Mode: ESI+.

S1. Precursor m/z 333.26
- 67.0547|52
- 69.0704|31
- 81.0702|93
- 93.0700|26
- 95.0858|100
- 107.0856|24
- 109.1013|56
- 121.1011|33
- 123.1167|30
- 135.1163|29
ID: By mass alone: 109.1013 C8H13+, 107.0856 C8H11+, 95.0858 C7H11+, 93.0700 C7H9+, 81.0702 C6H9+, 69.0704 C5H9+, 67.0547 C5H7+. Eluted at 3.5 min.

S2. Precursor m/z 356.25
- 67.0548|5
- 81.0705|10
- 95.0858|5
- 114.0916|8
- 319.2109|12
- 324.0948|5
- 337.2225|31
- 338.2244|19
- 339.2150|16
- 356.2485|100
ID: By mass alone: 114.0916 C6H12NO+, 95.0858 C7H11+, 81.0705 C6H9+, 67.0548 C5H7+. Eluted at 3.5 min.

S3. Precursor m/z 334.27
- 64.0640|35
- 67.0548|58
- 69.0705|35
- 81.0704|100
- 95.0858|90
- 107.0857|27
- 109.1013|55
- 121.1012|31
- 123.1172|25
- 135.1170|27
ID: By mass alone: 109.1013 C8H13+, 107.0857 C8H11+, 95.0858 C7H11+, 81.0704 C6H9+, 69.0705 C5H9+, 67.0548 C5H7+. Eluted at 3.5 min.

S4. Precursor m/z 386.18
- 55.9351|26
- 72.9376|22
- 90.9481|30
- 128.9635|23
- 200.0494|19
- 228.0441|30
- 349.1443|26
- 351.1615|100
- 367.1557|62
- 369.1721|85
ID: Probably not a sample metabolite as such: iron adduct ion, FeC18H36NO2S+. Eluted at 3.5 min.

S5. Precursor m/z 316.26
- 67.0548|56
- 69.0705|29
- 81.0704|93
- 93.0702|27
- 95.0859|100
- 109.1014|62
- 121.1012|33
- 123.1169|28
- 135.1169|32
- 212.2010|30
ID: By mass alone: 109.1014 C8H13+, 95.0859 C7H11+, 93.0702 C7H9+, 81.0704 C6H9+, 69.0705 C5H9+, 67.0548 C5H7+. Eluted at 3.5 min.

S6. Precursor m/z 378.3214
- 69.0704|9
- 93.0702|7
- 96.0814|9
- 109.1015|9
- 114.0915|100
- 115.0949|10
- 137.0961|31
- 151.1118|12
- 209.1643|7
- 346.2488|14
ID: By mass alone: 151.1118 C10H15O+, 137.0961 C9H13O+, 114.0915 C6H12NO+, 109.1015 C8H13+, 96.0814 C6H10N+, 93.0702 C7H9+, 69.0704 C5H9+. Eluted at 3.5 min.

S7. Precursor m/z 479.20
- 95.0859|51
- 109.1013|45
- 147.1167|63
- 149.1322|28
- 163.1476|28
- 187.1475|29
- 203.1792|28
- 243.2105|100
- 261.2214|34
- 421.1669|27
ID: By mass alone: 149.1322 C11H17+, 109.1013 C8H13+, 95.0859 C7H11+. Eluted at 3.6 min.

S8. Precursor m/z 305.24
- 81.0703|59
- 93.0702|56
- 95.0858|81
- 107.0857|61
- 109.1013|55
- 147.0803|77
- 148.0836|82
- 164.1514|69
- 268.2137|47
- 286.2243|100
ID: By mass alone: 95.0858 C7H11+, 93.0702 C7H9+, 81.0703 C6H9+. Eluted at 3.6 min.

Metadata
Organism or sample type: Euphorbiaceae
Acquired on: Q-Exactive Plus
Preparation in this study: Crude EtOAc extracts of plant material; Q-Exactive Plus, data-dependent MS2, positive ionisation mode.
Material: plant crude extract
Extract: ethyl acetate
Setting: New Caledonia
Method: Q-Exactive Plus, ddMS2, positive mode
Dataset: New Caledonian Euphorbiaceae part1
